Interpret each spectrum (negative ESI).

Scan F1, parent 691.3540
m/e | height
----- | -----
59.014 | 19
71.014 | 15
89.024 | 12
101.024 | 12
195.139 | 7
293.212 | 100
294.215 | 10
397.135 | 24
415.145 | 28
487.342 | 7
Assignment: Best ion formula, uncertain: C33H55O15-. Energy setting: 27.5.
Assigned peaks: 59.014 C2H3O2- | 71.014 C3H3O2- | 89.024 C3H5O3- | 101.024 C4H5O3- | 195.139 C12H19O2- | 293.212 C18H29O3- | 415.145 C15H27O13- | 487.342 C30H47O5-

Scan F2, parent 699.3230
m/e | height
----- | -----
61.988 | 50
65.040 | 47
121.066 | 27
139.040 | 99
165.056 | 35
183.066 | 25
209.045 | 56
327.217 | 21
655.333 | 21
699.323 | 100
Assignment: Neutral losses: CO2 to 655.333. Fragments with one fitting formula: 139.040 C7H7O3-, 121.066 C8H9O-, 65.040 C5H5-. Energy setting: 27.5.

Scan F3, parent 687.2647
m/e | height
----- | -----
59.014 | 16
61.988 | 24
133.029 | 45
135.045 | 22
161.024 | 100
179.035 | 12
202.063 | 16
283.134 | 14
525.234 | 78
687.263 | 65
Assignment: Fragments with one fitting formula: 59.014 C2H3O2-. Energy setting: 27.5.

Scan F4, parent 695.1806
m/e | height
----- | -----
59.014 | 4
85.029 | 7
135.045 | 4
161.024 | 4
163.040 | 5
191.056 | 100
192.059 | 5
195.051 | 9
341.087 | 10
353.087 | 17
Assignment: C31H35O18-; most likely C31H36O18 as [M-H]-. No structure assigned. Energy setting: 27.5.
Assigned peaks: 59.014 C2H3O2- | 85.029 C4H5O2- | 135.045 C8H7O2- | 163.040 C9H7O3- | 191.056 C7H11O6- | 195.051 C6H11O7-

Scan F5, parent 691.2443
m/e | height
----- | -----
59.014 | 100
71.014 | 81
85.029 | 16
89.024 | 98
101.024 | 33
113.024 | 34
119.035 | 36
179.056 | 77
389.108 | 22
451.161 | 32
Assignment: Best ion formula, uncertain: C30H43O18-. Energy setting: 27.5.
Assigned peaks: 59.014 C2H3O2- | 71.014 C3H3O2- | 85.029 C4H5O2- | 89.024 C3H5O3- | 101.024 C4H5O3- | 113.024 C5H5O3- | 119.035 C4H7O4- | 179.056 C6H11O6- | 451.161 C22H27O10-

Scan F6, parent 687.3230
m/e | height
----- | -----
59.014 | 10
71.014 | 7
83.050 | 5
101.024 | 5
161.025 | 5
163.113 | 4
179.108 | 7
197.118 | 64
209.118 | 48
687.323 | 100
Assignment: C33H51O15-; most likely C33H52O15 as [M-H]-. No structure assigned. Energy setting: 27.5.
Assigned peaks: 59.014 C2H3O2- | 71.014 C3H3O2- | 83.050 C5H7O- | 101.024 C4H5O3- | 161.025 C9H5O3- | 163.113 C11H15O- | 179.108 C11H15O2- | 197.118 C11H17O3- | 209.118 C12H17O3- | 687.323 precursor

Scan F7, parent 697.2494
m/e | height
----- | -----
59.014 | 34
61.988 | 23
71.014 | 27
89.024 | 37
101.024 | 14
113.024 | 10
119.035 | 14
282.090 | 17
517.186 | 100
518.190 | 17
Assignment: Neutral losses: C6H12O6 to 517.186. Fragments with one fitting formula: 113.024 C5H5O3-, 101.024 C4H5O3-, 89.024 C3H5O3-, 71.014 C3H3O2-, 59.014 C2H3O2-. Commonly read as 89.024 (lactate), though other structures fit. Energy setting: 27.5.

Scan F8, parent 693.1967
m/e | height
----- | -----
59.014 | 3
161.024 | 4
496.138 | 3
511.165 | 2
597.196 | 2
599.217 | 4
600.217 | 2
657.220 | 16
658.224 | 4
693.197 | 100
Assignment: Neutral losses: HCl to 657.220. Fragments with one fitting formula: 59.014 C2H3O2-. Energy setting: 27.5.

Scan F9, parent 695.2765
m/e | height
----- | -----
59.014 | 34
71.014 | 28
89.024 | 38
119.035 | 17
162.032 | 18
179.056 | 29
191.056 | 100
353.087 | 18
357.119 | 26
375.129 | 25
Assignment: Best ion formula, uncertain: C30H47O18-. Energy setting: 27.5.
Assigned peaks: 59.014 C2H3O2- | 71.014 C3H3O2- | 89.024 C3H5O3- | 119.035 C4H7O4- | 162.032 C9H6O3-• | 179.056 C6H11O6- | 191.056 C7H11O6- | 357.119 C16H21O9-

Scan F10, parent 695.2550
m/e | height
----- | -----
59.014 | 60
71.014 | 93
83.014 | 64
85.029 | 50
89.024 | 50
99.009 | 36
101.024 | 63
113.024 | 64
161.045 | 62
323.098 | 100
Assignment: Fragments with one fitting formula: 113.024 C5H5O3-, 101.024 C4H5O3-, 99.009 C4H3O3-, 89.024 C3H5O3-, 85.029 C4H5O2-, 83.014 C4H3O2-, 71.014 C3H3O2-, 59.014 C2H3O2-. Commonly read as 113.024 (hexuronic acid or hexose fragment), 89.024 (lactate), though other structures fit. Energy setting: 27.5.

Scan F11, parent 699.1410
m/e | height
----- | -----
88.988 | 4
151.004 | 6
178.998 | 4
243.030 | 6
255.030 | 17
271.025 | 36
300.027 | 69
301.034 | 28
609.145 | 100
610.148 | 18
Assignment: C29H31O20-; most likely C28H30O18 as [M+HCOO]-. No structure assigned. Energy setting: 27.5.

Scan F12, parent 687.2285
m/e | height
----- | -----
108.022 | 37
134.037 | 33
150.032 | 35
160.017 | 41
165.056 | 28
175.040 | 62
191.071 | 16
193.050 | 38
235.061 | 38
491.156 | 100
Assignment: No confident match or formula. Energy setting: 27.5.

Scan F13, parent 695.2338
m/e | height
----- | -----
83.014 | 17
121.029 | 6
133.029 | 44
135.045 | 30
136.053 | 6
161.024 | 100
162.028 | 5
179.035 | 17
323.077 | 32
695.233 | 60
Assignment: Fragments with one fitting formula: 121.029 C7H5O2-, 83.014 C4H3O2-. Energy setting: 27.5.

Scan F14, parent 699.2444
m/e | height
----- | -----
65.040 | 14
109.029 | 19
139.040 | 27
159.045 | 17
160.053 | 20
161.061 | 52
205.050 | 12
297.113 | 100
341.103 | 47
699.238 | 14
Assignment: Fragments with one fitting formula: 139.040 C7H7O3-, 109.029 C6H5O2-, 65.040 C5H5-. Energy setting: 27.5.

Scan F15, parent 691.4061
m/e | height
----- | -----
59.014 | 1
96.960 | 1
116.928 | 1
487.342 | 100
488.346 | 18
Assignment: The ion is C38H59O11-. Energy setting: 27.5.

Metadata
Species named by the depositors: Forsythia viridissima
Acquired on: Q Exactive
Project: Reference metabolome of Forsythia viridissima, several tissues, redundant spectra removed
